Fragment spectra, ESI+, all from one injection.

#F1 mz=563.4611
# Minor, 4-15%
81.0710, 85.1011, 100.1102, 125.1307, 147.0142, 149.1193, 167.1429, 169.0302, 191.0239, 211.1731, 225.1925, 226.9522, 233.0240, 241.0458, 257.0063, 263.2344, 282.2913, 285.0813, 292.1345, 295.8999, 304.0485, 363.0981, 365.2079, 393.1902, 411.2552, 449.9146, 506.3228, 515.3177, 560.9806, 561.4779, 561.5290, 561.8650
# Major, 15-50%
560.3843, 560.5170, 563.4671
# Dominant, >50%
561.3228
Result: Fragments with one fitting formula: 125.1307 C9H17+, 100.1102 C6H14N+, 85.1011 C6H13+. It comes off at 10.2 min.

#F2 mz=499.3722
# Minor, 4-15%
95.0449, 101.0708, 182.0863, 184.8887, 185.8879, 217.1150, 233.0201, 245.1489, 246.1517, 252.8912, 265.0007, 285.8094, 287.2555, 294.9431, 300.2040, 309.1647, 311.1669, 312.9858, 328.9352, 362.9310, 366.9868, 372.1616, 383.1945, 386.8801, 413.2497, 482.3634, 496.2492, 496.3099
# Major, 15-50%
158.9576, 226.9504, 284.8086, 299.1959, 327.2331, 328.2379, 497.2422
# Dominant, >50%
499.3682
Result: Fragments with one fitting formula: 101.0708 C4H9N2O+. It comes off at 9.1 min.

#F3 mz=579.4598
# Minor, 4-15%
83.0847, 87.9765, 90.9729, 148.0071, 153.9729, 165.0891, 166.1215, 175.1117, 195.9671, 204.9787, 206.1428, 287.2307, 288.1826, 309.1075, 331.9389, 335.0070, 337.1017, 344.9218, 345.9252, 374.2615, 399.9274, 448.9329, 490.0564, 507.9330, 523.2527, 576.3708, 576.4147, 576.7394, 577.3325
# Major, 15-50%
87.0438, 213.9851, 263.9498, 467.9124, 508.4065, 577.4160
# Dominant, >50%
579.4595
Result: Fragments with one fitting formula: 87.0438 C4H7O2+, 83.0847 C6H11+. It comes off at 9.3 min.

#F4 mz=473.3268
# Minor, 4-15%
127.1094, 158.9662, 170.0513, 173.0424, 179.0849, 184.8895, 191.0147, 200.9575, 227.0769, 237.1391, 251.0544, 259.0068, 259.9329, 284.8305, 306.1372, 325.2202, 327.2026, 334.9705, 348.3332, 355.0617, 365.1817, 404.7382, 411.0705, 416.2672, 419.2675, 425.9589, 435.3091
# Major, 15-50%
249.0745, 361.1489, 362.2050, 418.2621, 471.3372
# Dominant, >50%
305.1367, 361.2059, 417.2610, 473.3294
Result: Ion C29H45O5+, likely [M+H]+ of C29H44O5; structure open. A better scan would help confirm this. (p = 0.74). It comes off at 8.3 min.
Candidates for C29H44O5 [M+H]+, with the chance of each: CC(C=O)=CC=COC(=O)CC(C)C1CCC2C3C(O)CC4CC(O)CCC4(C)C3CCC12C: 0.10 | something else: 0.90
Peak assignments: 473.3294 C29H45O5+ (precursor) | 435.3091 C26H43O5+ | 417.2610 C25H37O5+ | 305.1367 C17H21O5+ | 249.0745 C13H13O5+ | 179.0849 C14H11+ | 173.0424 C7H9O5+

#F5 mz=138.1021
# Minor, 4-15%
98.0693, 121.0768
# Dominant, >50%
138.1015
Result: Ion C5H13N3Na+, likely [M+Na]+ of C5H13N3; structure open. A better scan would help confirm this. (p = 0.73). It comes off at 8.9 min.

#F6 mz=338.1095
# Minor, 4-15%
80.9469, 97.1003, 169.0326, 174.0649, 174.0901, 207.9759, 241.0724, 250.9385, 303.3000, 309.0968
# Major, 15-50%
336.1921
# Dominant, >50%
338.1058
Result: Ion formula probably C18H18NaO5+. The selected precursor is its M+1 isotope peak. It comes off at 8.9 min.

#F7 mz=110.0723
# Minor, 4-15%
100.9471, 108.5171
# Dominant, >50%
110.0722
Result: Ion formula probably C5H8N3+. A better scan would help confirm this. It comes off at 10.0 min.

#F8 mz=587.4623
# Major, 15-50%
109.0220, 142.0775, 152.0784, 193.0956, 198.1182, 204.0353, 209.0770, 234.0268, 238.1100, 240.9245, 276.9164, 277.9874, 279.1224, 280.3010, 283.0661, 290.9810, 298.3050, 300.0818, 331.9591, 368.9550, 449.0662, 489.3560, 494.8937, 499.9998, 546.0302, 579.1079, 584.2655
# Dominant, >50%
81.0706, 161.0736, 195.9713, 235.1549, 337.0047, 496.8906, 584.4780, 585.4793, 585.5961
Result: Ion formula probably C37H63O5+. A better scan would help confirm this. It comes off at 9.8 min.

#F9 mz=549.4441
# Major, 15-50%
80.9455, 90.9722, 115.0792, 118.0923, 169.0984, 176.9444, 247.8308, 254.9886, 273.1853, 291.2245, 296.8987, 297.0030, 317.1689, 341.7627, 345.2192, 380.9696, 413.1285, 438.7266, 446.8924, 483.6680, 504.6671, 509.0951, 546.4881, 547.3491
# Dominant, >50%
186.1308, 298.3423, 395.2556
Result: Ion formula probably C32H62NaO5+. Another ion of the same compound would help confirm this. Much of the strong signal is not assigned to this ion. It comes off at 8.5 min.

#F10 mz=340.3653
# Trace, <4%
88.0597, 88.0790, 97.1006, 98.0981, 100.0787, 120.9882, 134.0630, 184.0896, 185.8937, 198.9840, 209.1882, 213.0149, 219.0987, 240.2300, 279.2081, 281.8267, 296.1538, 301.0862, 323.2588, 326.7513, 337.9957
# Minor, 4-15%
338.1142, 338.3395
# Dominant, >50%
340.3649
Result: Fragments with one fitting formula: 98.0981 C6H12N+, 97.1006 C7H13+. It comes off at 8.5 min.

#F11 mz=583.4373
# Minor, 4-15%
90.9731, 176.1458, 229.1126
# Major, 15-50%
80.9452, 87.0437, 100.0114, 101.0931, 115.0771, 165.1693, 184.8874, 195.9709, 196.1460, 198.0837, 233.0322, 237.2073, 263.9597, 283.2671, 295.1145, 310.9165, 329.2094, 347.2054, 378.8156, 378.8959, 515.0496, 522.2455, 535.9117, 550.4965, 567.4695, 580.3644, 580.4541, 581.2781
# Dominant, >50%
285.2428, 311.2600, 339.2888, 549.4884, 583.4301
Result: Fragments with one fitting formula: 115.0771 C6H11O2+, 87.0437 C4H7O2+. It comes off at 9.2 min.

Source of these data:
Organism: Homo sapiens
Instrument: impact
Preparation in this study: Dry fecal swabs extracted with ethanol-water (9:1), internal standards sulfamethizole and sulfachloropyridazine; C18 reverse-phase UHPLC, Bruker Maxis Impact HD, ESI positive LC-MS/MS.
This injection: clinical group: healthy; time: day 18; material: feces; extract: ethanol-water (9:1); method: C18 reverse phase, ESI positive, Maxis Impact HD
Study: Malawi Legume Study
Repository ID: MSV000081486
